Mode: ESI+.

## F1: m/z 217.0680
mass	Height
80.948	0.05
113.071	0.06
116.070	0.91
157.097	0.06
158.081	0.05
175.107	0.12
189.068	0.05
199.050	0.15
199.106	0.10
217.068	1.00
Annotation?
Reads as inorganic or metal-containing ion. A better scan would help confirm this. Estimated probability 0.78. Retention time: 51 s.
